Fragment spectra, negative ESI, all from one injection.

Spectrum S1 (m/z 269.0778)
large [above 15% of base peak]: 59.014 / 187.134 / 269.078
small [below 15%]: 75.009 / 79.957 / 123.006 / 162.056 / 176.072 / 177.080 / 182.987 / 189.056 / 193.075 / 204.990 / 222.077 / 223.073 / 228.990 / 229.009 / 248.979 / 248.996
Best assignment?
Tentative composition C11H13N2O6-.

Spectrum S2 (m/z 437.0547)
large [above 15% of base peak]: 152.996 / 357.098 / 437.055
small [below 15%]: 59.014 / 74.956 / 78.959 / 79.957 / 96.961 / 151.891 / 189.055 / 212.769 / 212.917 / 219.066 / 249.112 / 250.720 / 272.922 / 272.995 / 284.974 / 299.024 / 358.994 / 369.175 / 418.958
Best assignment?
Precursor loses SO3 to 357.098.

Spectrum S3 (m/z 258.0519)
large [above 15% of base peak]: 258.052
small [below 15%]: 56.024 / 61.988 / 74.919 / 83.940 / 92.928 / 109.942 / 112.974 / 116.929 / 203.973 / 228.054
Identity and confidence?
Tentative composition C12H8N3O4-.

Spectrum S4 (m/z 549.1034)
large [above 15% of base peak]: 121.030 [C7H5O2-] / 165.019 [C8H5O4-] / 549.104 [C28H21O12- precursor]
small [below 15%]: 61.012 / 181.066 / 225.056 / 313.072 [C17H13O6-] / 417.098 [C24H17O7-] / 467.267 / 505.115
Annotation?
[M-H]- of C28H22O12; a weak lead is O=C(O)c1ccc(C(=O)OCCOC(=O)c2ccc(C(=O)OCCOC(=O)c3ccc(C(=O)O)cc3)cc2)cc1 or something close to it.
Candidates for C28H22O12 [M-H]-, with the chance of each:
O=C(O)c1ccc(C(=O)OCCOC(=O)c2ccc(C(=O)OCCOC(=O)c3ccc(C(=O)O)cc3)cc2)cc1: 0.38
not listed: 0.62

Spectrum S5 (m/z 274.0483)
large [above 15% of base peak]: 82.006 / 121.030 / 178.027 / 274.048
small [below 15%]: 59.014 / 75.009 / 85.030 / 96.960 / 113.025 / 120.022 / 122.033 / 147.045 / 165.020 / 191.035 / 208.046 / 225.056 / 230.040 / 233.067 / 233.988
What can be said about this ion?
Ranked ion formulas (unconfirmed): C10H13NO6P- (77% of fragment height). If right, neutral C10H14NO6P, [M-H]-. Under C10H13NO6P-: assigned ions: 178.027 C5H9NO4P-, 147.045 C9H7O2-, 121.030 C7H5O2-, 75.009 C2H3O3-.

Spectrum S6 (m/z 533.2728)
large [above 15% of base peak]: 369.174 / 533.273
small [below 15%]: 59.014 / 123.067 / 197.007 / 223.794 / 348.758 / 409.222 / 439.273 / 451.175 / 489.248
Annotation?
Tentative composition C27H42NaO9-. This ion alone may not settle the call.

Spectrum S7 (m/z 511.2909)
large [above 15% of base peak]: 511.291 [C27H43O9- precursor]
small [below 15%]: 59.014 [C2H3O2-] / 75.009 [C2H3O3-] / 85.030 [C4H5O2-] / 113.024 [C5H5O3-] / 141.017 / 183.005 / 265.008 / 347.011 / 493.280 [C27H41O8- (loss of H2O)]
What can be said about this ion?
Tentative composition C27H43O9-.
Candidates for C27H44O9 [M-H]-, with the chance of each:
CC(O)C1CCC2C3CC(O)C4CC(OC5OC(C(=O)O)C(O)C(O)C5O)CCC4(C)C3CCC12C: 0.20
CC(O)C1CCC2C3CC(OC4OC(C(=O)O)C(O)C(O)C4O)C4CC(O)CCC4(C)C3CCC12C: 0.11
CC12CCC(O)CC1CCC1C2CCC2(C)C(C(CO)OC3OC(C(=O)O)C(O)C(O)C3O)CCC12: 0.10
CC(OC1OC(C(=O)O)C(O)C(O)C1O)C1CCC2C3CC(O)C4CC(O)CCC4(C)C3CCC12C: 0.04
not listed: 0.55

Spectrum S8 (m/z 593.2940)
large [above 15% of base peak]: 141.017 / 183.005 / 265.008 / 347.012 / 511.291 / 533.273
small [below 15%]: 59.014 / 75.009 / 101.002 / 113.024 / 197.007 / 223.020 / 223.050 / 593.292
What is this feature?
Precursor loses C2H4O2 to 533.273.
